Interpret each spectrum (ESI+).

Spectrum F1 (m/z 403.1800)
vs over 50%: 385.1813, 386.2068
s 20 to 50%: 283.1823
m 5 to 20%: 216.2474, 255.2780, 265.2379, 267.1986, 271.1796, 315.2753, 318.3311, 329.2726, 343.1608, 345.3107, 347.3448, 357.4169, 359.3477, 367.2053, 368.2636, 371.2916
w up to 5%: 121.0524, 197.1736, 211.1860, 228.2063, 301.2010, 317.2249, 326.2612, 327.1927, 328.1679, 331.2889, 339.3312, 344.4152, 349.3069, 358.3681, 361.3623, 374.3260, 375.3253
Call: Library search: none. No formula scored well. Neutral losses: HCl to 367.2053, C2H4O2 to 343.1608. tR 7.5 min.

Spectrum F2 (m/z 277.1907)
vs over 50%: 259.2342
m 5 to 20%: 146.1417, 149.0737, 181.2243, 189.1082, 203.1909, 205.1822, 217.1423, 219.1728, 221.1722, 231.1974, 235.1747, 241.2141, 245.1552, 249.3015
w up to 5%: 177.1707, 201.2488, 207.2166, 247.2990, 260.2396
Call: Ion formula probably C16H25N2O2+. A better scan would help confirm this. tR 6.6 min.

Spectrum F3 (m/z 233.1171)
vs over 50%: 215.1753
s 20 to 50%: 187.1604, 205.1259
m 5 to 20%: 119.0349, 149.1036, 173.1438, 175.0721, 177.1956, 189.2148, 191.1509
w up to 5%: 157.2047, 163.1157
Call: Ion formula C14H17O3+; adduct and structure open. A better scan would help confirm this. Much of the strong signal is not assigned to this ion. tR 7.5 min.

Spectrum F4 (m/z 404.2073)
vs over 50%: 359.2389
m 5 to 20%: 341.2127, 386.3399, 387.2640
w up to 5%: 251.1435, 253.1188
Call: Ion formula C22H30NO6+; adduct and structure open. A better scan would help confirm this. Much of the strong signal is not assigned to this ion. tR 6.5 min.

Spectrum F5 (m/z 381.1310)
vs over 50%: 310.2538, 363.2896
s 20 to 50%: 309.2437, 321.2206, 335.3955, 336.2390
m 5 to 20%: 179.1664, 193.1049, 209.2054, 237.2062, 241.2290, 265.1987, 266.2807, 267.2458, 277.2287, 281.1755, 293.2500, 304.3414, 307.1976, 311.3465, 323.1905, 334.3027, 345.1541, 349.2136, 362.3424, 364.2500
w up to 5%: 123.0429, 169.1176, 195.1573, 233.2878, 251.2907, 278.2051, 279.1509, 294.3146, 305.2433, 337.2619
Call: Ion formula probably C20H22NaO6+. This ion alone may not settle the call. tR 6.4 min.

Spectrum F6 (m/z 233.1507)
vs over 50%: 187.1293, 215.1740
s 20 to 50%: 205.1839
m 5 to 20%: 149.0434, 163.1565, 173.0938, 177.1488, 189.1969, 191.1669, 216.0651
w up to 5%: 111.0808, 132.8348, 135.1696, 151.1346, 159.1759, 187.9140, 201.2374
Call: Ion formula probably C13H22NaO2+. This ion alone may not settle the call. Much of the strong signal is not assigned to this ion. tR 6.3 min.

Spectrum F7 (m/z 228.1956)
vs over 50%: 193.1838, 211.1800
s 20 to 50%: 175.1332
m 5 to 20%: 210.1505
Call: Ion formula probably C13H26NO2+. Much of the strong signal is not assigned to this ion. tR 6.7 min.

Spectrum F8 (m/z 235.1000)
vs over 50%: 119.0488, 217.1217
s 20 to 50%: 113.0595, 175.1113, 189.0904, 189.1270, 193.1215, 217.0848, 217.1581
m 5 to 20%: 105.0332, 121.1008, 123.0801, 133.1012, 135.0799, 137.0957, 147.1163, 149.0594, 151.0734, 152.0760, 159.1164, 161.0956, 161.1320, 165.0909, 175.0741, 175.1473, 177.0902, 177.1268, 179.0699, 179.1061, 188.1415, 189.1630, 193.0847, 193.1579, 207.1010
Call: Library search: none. No formula scored well. Fragments with one fitting formula: 159.1164 C12H15+, 147.1163 C11H15+, 133.1012 C10H13+, 121.1008 C9H13+. tR 6.4 min.

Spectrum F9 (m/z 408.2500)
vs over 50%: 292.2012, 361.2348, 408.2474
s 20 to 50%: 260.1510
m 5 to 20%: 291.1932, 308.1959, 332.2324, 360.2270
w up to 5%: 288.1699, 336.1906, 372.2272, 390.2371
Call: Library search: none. Formula candidates: C21H34N3O5+ (98% of fragment height). tR 7.1 min.

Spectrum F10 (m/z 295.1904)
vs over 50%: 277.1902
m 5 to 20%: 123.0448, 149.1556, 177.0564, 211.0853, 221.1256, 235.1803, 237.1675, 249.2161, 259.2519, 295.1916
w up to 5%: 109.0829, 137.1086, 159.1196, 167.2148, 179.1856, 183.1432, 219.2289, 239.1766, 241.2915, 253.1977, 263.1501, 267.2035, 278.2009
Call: Ion formula C17H27O4+; adduct and structure open. A better scan would help confirm this. Much of the strong signal is not assigned to this ion. tR 7.4 min.

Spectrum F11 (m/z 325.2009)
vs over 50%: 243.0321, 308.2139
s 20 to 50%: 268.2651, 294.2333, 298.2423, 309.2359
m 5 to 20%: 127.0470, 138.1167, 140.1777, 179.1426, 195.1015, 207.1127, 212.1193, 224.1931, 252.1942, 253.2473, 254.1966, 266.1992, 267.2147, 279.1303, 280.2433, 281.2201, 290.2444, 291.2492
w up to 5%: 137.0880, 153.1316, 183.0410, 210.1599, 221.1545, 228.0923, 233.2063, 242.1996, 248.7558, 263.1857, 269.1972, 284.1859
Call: Ion formula probably C18H29O5+. A better scan would help confirm this. Much of the strong signal is not assigned to this ion. tR 7.0 min.

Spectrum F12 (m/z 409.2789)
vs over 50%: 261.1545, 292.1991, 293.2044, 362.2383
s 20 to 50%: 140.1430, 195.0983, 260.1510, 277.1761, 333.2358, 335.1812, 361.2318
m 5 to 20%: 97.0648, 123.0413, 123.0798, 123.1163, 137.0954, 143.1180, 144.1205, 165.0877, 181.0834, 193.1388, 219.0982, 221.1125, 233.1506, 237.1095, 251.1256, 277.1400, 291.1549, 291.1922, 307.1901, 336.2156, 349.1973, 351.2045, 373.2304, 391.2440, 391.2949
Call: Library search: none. No formula scored well. Fragments with one fitting formula: 140.1430 C9H18N+, 123.1163 C9H15+. tR 6.5 min.

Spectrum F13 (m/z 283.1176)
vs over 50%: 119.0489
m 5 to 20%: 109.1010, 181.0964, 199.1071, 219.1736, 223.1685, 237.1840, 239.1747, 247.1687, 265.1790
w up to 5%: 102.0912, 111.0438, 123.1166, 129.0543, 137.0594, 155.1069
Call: Likely formula C14H18O6 ([M+H]+, ion C14H19O6+). (p = 0.80). tR 6.5 min.

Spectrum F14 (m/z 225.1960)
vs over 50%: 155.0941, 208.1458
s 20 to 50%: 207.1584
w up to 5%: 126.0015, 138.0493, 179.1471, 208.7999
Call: Ion formula C13H25N2O+; adduct and structure open. A better scan would help confirm this. Much of the strong signal is not assigned to this ion. tR 6.9 min.

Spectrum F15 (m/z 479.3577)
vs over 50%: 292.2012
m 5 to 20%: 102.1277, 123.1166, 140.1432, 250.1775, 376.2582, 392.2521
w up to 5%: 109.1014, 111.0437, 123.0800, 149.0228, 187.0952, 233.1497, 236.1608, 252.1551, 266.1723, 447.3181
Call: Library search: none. Formula candidates: C26H47N4O4+ (96% of fragment height). Fragments with one fitting formula: 140.1432 C9H18N+, 123.1166 C9H15+, 102.1277 C6H16N+. tR 6.9 min.

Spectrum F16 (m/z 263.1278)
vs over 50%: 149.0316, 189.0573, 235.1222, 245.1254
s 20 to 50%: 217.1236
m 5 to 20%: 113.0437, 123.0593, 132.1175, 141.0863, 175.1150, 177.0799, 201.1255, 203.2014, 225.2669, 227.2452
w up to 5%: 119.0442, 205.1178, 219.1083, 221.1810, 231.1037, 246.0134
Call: Ion formula C15H19O4+; adduct and structure open. A better scan would help confirm this. Much of the strong signal is not assigned to this ion. tR 7.5 min.

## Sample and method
Sample origin: Homo sapiens
Acquired on: LTQ Orbitrap Velos
Method: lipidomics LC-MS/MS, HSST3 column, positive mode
Treatment: icMERS-CoV infection
Material: primary lung fibroblasts
Time: 12 h
Project: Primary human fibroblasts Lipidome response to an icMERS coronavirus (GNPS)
